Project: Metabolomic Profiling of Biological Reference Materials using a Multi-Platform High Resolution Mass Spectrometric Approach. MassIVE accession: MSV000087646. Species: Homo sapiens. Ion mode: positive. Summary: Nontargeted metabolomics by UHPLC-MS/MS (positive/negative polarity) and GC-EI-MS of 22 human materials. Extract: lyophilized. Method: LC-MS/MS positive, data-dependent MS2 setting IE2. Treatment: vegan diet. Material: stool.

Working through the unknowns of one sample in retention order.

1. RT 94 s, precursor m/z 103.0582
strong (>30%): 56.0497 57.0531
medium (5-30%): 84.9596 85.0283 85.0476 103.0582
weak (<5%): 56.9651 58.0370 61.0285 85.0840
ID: Composition C4H8NO2+; not identified further. The selected precursor is its M+1 isotope peak.

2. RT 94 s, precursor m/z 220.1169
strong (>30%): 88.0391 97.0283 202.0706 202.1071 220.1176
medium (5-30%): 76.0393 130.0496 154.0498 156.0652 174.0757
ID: C9H18NO5+; most likely C9H17NO5 as [M+H]+. No structure assigned.
Peaks:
- 76.0393 C2H6NO2+
- 88.0391 C3H6NO2+
- 97.0283 C5H5O2+
- 130.0496 C5H8NO3+ (C4H10O2 lost)
- 154.0498 C7H8NO3+ (C2H10O2 lost)
- 156.0652 C7H10NO3+ (C2H8O2 lost)
- 174.0757 C7H12NO4+ (C2H6O lost)
- 202.1071 C9H16NO4+ (H2O lost)
- 220.1176 precursor

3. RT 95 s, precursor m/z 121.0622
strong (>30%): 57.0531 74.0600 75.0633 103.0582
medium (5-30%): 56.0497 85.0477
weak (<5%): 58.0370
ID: Ion formula probably C6H10NaO+. Another ion of the same compound would help confirm this. Some main peaks are unassigned, so the spectrum may be mixed.

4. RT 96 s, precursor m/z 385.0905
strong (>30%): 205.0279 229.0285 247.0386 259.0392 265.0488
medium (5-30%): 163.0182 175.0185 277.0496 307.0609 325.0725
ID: Losses from the precursor: C6H12O6 to 205.0279. No formula scored well. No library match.

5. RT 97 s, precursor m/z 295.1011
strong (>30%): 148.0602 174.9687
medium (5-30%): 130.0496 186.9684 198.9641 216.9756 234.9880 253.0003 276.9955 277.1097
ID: Small ions: 148.0602 C5H10NO4+, 130.0496 C5H8NO3+. No formula scored well. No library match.

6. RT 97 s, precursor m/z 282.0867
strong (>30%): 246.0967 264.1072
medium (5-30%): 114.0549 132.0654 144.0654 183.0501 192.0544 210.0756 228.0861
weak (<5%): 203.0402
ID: Small ions: 144.0654 C6H10NO3+, 132.0654 C5H10NO3+, 114.0549 C5H8NO2+. No formula scored well. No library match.

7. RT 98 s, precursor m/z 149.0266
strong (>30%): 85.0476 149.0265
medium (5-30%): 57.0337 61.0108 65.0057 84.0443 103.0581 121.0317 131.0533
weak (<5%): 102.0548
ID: Composition C5H9O3S+; not identified further. This scan alone may not settle the call.

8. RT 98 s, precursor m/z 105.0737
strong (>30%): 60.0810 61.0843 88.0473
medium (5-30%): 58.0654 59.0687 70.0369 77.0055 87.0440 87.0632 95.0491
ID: Composition C4H10NO2+; not identified further. The selected precursor is its M+1 isotope peak.

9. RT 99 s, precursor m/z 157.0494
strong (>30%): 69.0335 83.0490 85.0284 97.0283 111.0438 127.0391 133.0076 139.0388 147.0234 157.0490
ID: Losses from the precursor: H2O to 139.0388, CH2O to 127.0391, CH2O2 to 111.0438, C2H2O3 to 83.0490. Small ions: 139.0388 C7H7O3+, 127.0391 C6H7O3+, 111.0438 C6H7O2+, 97.0283 C5H5O2+, 85.0284 C4H5O2+, 83.0490 C5H7O+, 69.0335 C4H5O+. No formula scored well. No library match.

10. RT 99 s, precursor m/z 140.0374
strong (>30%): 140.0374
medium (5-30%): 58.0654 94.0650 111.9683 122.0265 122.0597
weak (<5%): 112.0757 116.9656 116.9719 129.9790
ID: C3H10NO3S+; most likely C3H9NO3S as [M+H]+. No structure assigned.

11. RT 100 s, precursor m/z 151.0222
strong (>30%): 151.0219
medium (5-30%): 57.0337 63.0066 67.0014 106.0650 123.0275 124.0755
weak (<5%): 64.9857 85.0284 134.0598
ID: Losses from the precursor: CO to 123.0275. Small ions: 85.0284 C4H5O2+. No formula scored well. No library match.

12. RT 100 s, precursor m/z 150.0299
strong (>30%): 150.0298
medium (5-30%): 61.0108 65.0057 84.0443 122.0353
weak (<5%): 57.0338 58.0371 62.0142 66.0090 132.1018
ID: Composition C5H9O3S+; not identified further. The selected precursor is its M+1 isotope peak.

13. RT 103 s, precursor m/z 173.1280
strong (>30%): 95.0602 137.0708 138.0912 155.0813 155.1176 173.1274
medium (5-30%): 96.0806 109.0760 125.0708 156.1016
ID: Ion formula probably C8H17N2O2+.
Peaks:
- 95.0602 C5H7N2+ (C3H10O2 lost)
- 96.0806 C6H10N+ (C2H7NO2 lost)
- 109.0760 C6H9N2+ (C2H8O2 lost)
- 125.0708 C6H9N2O+ (C2H8O lost)
- 138.0912 C8H12NO+ (H2O + NH3 lost)
- 155.1176 C8H15N2O+ (H2O lost)
- 156.1016 C8H14NO2+ (NH3 lost)
- 173.1274 precursor

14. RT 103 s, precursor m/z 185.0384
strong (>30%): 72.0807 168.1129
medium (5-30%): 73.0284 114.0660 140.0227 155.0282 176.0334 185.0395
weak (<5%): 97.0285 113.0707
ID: Small ions: 73.0284 C3H5O2+. No formula scored well. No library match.

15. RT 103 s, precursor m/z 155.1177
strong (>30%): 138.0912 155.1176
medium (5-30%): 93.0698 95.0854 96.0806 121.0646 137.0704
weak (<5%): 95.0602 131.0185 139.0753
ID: C8H15N2O+; most likely C8H14N2O as [M+H]+. No structure assigned.
Peaks:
- 93.0698 C7H9+ (CH6N2O lost)
- 95.0602 C5H7N2+ (C3H8O lost)
- 95.0854 C7H11+ (CH4N2O lost)
- 96.0806 C6H10N+ (C2H5NO lost)
- 138.0912 C8H12NO+ (NH3 lost)
- 155.1176 precursor

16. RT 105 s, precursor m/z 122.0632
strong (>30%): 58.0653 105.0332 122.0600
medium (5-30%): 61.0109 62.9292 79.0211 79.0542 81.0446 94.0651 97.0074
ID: C4H12NOS+; most likely C4H11NOS as [M+H]+. No structure assigned. This spectrum alone may not be enough to confirm it.
Peaks:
- 58.0653 C3H8N+ (CH4OS lost)
- 61.0109 C2H5S+ (C2H7NO lost)
- 79.0211 C2H7OS+ (C2H5N lost)

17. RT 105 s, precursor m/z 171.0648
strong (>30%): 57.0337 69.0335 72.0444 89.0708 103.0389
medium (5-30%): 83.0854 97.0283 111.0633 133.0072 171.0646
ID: C8H11O4+; most likely C8H10O4 as [M+H]+. No structure assigned.
Candidates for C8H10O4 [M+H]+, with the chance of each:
- [2-(furan-2-yl)-1,3-dioxolan-4-yl]methanol, OCC1COC(c2ccco2)O1: 0.13
- 2-(furan-2-yl)-1,3-dioxan-5-ol, OC1COC(c2ccco2)OC1: 0.05
- (5-oxo-2H-pyran-2-yl) propanoate, CCC(=O)OC1C=CC(=O)CO1: 0.05
- other: 0.77
Peaks:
- 57.0337 C3H5O+
- 69.0335 C4H5O+
- 83.0854 C6H11+ (C2O4 lost)
- 97.0283 C5H5O2+ (C3H6O2 lost)
- 103.0389 C4H7O3+ (C4H4O lost)
- 171.0646 precursor

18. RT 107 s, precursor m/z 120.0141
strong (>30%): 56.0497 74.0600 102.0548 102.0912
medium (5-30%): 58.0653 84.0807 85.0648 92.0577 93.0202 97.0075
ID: No formula scored well. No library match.

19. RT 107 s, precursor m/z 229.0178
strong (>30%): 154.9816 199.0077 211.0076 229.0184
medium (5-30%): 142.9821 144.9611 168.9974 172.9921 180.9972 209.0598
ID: Losses from the precursor: H2O to 211.0076, CH2O to 199.0077. No formula scored well. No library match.

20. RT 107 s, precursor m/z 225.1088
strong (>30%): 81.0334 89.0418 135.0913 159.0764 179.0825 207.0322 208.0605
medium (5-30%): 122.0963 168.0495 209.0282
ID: Small ions: 159.0764 C6H11N2O3+, 135.0913 C8H11N2+. No formula scored well. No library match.

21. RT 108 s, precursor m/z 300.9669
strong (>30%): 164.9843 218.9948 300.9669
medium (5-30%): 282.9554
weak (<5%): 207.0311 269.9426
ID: Tentative formulas, best first: C9H6N2O6PS+ (score 0.10, explains 68%). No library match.

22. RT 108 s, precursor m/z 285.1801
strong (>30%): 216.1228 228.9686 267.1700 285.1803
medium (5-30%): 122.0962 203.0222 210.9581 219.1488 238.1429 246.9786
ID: Composition C14H25N2O4+; not identified further.
Peaks:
- 122.0962 C8H12N+
- 216.1228 C10H18NO4+ (C4H7N lost)
- 219.1488 C13H19N2O+ (CH6O3 lost)
- 238.1429 C13H20NO3+ (CH5NO lost)
- 267.1700 C14H23N2O3+ (H2O lost)
- 285.1803 precursor

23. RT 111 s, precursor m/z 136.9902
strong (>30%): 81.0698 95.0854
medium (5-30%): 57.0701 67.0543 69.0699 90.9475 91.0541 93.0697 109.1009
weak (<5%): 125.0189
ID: Ion formula probably C3H5O4S+. Another ion of the same compound would help confirm this. Some main peaks are unassigned, so the spectrum may be mixed.

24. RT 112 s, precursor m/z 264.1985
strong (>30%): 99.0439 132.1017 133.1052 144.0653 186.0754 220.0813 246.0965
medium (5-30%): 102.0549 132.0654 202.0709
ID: Small ions: 132.1017 C6H14NO2+. No formula scored well. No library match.

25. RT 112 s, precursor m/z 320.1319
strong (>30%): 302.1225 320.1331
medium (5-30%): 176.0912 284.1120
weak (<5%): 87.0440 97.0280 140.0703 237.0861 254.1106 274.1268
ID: Losses from the precursor: H2O to 302.1225, 2 H2O to 284.1120. Small ions: 97.0280 C5H5O2+. No formula scored well. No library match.

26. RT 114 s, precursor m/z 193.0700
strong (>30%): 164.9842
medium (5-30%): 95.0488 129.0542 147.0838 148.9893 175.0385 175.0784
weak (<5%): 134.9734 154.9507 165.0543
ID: Ion formula probably C7H13O6+. Some main peaks are unassigned, so the spectrum may be mixed.

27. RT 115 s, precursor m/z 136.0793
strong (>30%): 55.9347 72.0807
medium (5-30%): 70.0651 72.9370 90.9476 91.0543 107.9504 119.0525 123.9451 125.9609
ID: Ion formula probably C5H14NOS+. This spectrum alone may not be enough to confirm it.

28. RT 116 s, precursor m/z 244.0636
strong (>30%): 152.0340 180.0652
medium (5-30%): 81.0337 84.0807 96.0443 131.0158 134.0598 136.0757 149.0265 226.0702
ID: C10H14NO4S+; most likely C10H13NO4S as [M+H]+. No structure assigned.
Peaks:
- 81.0337 C5H5O+
- 84.0807 C5H10N+
- 96.0443 C5H6NO+
- 131.0158 C5H7O2S+
- 134.0598 C8H8NO+
- 136.0757 C8H10NO+
- 149.0265 C5H9O3S+ (C5H5NO lost)
- 152.0340 C7H6NO3+ (C3H8OS lost)
- 180.0652 C9H10NO3+ (CH4OS lost)

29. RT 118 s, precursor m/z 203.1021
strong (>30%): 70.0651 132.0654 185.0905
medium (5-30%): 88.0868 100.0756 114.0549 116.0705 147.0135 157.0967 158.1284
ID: Losses from the precursor: CH2O2 to 157.0967. Small ions: 157.0967 C7H13N2O2+, 132.0654 C5H10NO3+, 116.0705 C5H10NO2+, 114.0549 C5H8NO2+, 100.0756 C5H10NO+, 70.0651 C4H8N+. Commonly read as 70.0651 (proline immonium), though other structures fit. No formula scored well. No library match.

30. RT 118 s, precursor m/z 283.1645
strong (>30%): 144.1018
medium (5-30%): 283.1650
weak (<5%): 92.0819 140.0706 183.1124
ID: Tentative formulas, best first: C14H23N2O4+ (score 0.86, explains 72%). The first would be C14H22N2O4 as [M+H]+. Assuming C14H23N2O4+: main product ions: 183.1124 C9H15N2O2+, 144.1018 C7H14NO2+. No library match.

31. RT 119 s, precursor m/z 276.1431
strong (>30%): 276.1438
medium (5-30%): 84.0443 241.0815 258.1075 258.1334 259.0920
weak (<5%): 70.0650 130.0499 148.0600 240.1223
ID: Ion formula probably C12H22NO6+. This scan alone may not settle the call.
Peaks:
- 70.0650 C4H8N+
- 84.0443 C4H6NO+
- 130.0499 C5H8NO3+
- 148.0600 C5H10NO4+
- 240.1223 C12H18NO4+ (2 H2O lost)
- 258.1334 C12H20NO5+ (H2O lost)
- 276.1438 precursor

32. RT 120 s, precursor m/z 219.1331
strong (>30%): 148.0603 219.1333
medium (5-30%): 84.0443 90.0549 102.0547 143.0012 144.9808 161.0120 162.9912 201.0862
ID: Small ions: 148.0603 C5H10NO4+, 102.0547 C4H8NO2+, 90.0549 C3H8NO2+, 84.0443 C4H6NO+. Commonly read as 84.0443 (glutamate or glutamine fragment), though other structures fit. No formula scored well. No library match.

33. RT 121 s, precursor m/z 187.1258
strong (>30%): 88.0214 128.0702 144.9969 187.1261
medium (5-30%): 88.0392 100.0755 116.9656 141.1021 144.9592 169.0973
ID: No formula scored well. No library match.

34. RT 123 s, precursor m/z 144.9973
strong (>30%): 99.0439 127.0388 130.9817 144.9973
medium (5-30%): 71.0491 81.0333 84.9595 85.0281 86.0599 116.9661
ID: Losses from the precursor: C2H4 to 116.9661. No formula scored well. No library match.
